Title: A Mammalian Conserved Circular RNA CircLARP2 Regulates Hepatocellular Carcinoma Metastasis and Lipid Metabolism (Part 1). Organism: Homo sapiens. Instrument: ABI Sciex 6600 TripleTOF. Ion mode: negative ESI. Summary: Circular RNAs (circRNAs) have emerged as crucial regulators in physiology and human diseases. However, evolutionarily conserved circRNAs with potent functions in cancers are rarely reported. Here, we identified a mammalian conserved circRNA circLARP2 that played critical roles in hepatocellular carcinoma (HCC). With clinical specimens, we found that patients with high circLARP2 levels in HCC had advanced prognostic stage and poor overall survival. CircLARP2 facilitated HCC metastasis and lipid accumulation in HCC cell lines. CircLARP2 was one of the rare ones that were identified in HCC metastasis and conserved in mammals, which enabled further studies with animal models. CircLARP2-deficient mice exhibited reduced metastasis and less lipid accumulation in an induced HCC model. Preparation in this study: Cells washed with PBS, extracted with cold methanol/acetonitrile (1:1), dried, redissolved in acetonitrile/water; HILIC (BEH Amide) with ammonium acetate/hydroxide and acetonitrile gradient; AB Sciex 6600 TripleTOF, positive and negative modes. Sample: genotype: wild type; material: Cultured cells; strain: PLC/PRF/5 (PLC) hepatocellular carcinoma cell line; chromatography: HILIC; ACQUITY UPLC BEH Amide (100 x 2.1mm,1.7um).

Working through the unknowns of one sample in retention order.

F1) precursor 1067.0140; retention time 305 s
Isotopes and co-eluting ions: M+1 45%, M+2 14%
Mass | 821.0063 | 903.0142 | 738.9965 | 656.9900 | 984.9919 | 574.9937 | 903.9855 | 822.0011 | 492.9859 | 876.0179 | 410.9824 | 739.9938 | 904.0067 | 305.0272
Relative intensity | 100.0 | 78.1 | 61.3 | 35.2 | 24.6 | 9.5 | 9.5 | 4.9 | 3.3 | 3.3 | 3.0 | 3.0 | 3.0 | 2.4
Likely salt cluster ion: C24H39O28Na11K-. (p = 0.70)

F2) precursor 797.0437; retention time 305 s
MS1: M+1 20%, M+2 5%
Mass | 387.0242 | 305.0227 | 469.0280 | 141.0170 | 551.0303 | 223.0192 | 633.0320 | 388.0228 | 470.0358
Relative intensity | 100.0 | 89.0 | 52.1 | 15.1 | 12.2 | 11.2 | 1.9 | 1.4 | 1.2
Likely salt cluster ion: C20H30O20Na9-. (p = 0.83)

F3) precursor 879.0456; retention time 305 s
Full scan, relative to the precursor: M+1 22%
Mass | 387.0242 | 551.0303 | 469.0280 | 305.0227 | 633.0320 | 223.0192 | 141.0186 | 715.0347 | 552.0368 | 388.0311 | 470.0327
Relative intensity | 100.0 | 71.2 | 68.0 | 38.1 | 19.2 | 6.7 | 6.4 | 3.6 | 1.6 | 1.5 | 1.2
Likely salt cluster ion: C22H33O22Na10-. (p = 0.88)

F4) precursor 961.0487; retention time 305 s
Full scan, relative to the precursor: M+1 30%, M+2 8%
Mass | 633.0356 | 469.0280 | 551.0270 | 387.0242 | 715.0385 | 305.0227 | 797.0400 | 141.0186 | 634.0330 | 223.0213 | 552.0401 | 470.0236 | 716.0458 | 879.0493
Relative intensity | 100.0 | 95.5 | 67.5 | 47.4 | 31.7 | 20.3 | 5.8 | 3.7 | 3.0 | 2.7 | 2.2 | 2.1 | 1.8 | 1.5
Likely salt cluster ion: C24H36O24Na11-. (p = 0.71)

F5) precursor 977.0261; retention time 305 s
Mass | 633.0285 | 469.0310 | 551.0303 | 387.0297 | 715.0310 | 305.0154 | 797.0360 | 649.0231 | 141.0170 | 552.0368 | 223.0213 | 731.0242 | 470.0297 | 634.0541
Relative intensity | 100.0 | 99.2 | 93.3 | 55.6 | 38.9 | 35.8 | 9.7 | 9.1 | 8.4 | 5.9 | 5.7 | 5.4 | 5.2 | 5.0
Likely salt cluster ion: C22H36O26PNa10-. (p = 0.66)

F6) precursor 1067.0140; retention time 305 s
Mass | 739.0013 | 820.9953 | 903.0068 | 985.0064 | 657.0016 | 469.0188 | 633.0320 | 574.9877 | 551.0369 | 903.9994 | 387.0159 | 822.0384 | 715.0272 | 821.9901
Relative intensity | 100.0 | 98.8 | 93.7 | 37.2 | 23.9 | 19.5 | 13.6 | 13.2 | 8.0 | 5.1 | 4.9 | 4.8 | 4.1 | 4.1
Likely salt cluster ion: C24H39O28Na11K-. (p = 0.70)

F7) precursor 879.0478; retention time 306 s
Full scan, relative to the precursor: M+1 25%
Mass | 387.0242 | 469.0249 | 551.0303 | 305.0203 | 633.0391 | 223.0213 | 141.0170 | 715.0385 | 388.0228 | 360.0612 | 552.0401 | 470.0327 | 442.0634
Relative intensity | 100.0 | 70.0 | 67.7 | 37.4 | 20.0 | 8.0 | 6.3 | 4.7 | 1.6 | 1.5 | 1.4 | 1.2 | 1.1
Likely salt cluster ion: C22H33O22Na10-. (p = 0.88)

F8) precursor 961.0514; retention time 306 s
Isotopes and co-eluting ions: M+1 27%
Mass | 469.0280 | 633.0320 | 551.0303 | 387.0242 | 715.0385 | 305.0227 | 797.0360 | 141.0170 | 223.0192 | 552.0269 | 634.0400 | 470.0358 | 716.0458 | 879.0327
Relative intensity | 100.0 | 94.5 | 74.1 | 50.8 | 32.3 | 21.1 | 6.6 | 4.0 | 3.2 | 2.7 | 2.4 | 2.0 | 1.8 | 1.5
Likely salt cluster ion: C24H36O24Na11-. (p = 0.71)

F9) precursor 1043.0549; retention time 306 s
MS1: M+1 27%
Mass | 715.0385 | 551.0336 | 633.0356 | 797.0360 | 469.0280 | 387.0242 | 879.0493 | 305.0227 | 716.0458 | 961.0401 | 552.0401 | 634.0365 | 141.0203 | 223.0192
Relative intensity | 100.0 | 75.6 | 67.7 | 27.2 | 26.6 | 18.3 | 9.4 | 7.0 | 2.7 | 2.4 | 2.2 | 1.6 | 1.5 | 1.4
Likely salt cluster ion: C26H39O26Na12-. (p = 0.84)

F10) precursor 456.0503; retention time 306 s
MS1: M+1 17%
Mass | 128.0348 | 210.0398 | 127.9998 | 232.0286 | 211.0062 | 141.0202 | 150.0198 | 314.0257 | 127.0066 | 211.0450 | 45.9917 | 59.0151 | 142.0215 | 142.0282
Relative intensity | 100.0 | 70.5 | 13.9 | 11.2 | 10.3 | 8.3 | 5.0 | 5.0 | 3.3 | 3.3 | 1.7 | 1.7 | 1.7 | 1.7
Small ions: 141.0202 C6H5O4-, 128.0348 C5H6NO3-.

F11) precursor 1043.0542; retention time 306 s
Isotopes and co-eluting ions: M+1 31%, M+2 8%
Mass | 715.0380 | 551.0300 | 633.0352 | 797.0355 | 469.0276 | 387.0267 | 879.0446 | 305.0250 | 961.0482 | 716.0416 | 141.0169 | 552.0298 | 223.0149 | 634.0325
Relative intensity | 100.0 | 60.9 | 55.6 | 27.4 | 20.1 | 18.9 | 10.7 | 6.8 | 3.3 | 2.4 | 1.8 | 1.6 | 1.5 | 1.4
Likely salt cluster ion: C26H39O26Na12-. (p = 0.84)

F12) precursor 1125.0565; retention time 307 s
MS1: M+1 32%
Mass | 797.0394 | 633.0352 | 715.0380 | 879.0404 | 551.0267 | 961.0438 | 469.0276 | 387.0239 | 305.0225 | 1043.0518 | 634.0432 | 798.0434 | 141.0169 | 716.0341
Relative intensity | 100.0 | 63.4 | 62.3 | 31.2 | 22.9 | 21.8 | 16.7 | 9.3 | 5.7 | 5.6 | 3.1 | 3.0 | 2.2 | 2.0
Likely salt cluster ion: C28H42O28Na13-. (p = 0.58)

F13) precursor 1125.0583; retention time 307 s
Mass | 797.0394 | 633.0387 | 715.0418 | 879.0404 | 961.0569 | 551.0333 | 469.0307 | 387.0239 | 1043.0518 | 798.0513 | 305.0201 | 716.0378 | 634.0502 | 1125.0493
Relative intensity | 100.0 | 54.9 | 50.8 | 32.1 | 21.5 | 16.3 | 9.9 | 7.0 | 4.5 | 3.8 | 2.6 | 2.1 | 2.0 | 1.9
Likely salt cluster ion: C28H42O28Na13-. (p = 0.58)

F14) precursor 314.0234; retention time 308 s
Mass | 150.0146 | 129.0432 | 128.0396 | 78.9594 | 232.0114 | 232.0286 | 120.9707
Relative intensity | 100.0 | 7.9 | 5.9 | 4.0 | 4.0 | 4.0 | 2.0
Candidate ion formulas, none certain: C13H13ClNO4S- (100% of fragment height).

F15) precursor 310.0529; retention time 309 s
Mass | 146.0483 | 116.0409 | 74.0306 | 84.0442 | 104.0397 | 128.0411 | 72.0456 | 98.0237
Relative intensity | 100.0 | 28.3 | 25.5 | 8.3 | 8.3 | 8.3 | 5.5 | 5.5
Small ions: 72.0456 C3H6NO-.
